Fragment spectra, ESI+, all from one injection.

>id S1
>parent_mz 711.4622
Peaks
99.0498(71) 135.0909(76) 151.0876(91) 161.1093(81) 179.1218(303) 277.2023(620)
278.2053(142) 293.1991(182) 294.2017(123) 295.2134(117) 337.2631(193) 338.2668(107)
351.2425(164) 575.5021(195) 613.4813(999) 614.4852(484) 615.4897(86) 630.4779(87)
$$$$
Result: Mass differences fit H3PO4 to 613.4813. Low-mass fragments fit 135.0909 C8H11N2+. No formula scored well. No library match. Eluted at 422 s.

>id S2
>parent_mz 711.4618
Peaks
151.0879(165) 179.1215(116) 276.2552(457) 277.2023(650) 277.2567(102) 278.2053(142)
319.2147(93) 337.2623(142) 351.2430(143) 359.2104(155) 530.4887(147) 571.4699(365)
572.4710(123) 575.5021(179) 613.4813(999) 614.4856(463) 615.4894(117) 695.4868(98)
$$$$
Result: Mass differences fit H3PO4 to 613.4813. No formula scored well. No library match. Eluted at 424 s.

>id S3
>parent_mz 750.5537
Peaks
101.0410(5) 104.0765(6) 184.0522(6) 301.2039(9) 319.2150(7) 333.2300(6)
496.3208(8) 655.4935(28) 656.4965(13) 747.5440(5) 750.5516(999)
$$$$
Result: Ion formula probably C41H77NNaO9+. This scan alone may not settle the call. Eluted at 425 s.
Peak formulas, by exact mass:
- 750.5516: precursor
- 333.2300: C20H31NO3+•
- 319.2150: C19H29NO3+•
- 301.2039: C19H27NO2+•
- 184.0522: C12H8O2+•

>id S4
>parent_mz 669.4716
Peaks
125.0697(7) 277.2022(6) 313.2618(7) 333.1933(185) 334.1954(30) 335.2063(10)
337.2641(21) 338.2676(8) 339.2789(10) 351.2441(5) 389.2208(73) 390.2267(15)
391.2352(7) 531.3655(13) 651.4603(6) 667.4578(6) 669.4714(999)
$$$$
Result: No formula scored well. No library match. Eluted at 427 s.

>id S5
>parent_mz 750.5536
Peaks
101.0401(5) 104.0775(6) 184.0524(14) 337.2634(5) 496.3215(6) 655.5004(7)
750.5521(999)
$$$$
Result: Ion formula probably C41H77NNaO9+. This scan alone may not settle the call. Eluted at 427 s.

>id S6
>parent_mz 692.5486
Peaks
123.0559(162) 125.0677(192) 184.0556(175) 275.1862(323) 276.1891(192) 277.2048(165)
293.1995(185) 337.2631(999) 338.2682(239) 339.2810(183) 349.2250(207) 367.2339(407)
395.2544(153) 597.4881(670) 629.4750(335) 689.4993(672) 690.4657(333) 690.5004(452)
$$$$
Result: Ion formula probably C41H74NO7+. This ion alone may not settle the call. Eluted at 427 s.

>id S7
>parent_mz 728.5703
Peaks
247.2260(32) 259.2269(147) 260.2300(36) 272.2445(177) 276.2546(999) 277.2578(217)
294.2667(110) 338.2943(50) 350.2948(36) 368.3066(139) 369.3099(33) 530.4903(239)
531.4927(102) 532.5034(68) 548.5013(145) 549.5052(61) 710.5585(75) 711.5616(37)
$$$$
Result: Probably HexCer 35:2;O3, C41H77NO9, as [M+H]+. This scan alone may not settle the call. Eluted at 428 s.
Peak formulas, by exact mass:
- 710.5585: C41H76NO8+ (loss of H2O)
- 548.5013: C35H66NO3+
- 368.3066: C26H40O+•
- 276.2546: C15H34NO3+
- 259.2269: C15H31O3+

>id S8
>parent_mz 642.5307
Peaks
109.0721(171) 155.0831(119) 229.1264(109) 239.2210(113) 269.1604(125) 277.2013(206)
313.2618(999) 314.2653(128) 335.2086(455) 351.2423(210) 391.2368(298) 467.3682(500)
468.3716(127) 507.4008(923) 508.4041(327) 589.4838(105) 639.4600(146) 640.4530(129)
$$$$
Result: No formula scored well. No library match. Eluted at 431 s.

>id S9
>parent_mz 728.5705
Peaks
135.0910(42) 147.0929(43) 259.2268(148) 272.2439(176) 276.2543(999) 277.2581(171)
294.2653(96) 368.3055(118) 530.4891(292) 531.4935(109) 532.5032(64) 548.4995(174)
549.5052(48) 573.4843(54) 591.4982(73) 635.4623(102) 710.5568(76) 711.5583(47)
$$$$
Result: Ion formula probably C41H78NO9+. This scan alone may not settle the call. Eluted at 432 s.
Peak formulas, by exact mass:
- 710.5568: C41H76NO8+ (loss of H2O)
- 591.4982: C37H67O5+
- 368.3055: C26H40O+•
- 276.2543: C15H34NO3+
- 259.2268: C15H31O3+

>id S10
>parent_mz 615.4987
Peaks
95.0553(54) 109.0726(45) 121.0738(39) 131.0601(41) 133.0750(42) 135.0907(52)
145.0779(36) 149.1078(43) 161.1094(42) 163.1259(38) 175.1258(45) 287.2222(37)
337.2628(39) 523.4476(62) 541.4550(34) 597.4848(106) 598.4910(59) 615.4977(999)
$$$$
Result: Mass differences fit H2O to 597.4848. Low-mass fragments fit 149.1078 C9H13N2+, 131.0601 C8H7N2+. No formula scored well. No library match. Eluted at 433 s.

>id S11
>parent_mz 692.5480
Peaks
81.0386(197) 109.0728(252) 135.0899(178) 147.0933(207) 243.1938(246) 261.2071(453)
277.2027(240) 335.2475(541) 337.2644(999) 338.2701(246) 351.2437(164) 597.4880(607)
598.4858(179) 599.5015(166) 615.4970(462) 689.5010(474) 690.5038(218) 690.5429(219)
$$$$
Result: Ion formula probably C41H74NO7+. This ion alone may not settle the call. Eluted at 434 s.

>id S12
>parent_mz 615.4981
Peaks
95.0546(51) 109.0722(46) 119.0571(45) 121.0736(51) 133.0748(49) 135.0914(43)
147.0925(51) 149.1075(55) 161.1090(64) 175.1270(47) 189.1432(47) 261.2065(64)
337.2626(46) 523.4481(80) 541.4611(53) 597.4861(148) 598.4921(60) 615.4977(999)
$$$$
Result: Mass differences fit H2O to 597.4861. Low-mass fragments fit 149.1075 C9H13N2+, 135.0914 C8H11N2+. No formula scored well. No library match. Eluted at 435 s.

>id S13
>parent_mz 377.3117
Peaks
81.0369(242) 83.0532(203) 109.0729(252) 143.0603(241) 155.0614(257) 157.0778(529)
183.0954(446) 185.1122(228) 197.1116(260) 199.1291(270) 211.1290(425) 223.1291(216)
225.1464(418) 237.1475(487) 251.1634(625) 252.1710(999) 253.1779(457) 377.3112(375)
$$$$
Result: Low-mass fragments fit 143.0603 C9H7N2+. No formula scored well. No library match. Eluted at 435 s.

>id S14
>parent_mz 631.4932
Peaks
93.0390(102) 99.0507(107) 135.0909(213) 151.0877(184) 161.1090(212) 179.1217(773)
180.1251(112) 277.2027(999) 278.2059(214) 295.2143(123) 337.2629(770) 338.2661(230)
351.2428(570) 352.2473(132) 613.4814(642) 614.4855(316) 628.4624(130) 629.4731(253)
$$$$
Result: Mass differences fit H2O to 613.4814. Low-mass fragments fit 135.0909 C8H11N2+. No formula scored well. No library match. Eluted at 438 s.

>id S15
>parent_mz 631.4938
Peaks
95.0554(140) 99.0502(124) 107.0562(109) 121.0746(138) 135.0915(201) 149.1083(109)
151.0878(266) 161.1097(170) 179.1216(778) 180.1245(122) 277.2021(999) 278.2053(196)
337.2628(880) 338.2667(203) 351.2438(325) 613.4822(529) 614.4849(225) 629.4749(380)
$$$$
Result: Mass differences fit H2O to 613.4822. Low-mass fragments fit 135.0915 C8H11N2+. No formula scored well. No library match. Eluted at 440 s.

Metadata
Organism: Clitocybe sclerotoidea
Instrument: impact HD
Study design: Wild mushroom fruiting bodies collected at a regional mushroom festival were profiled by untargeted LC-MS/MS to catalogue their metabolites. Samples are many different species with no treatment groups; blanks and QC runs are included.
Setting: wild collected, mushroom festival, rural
Extract: methanol
Material: mushroom fruiting body tissue
Dataset: Mount Pisgah Mushrooms 2019 Samples
Accession: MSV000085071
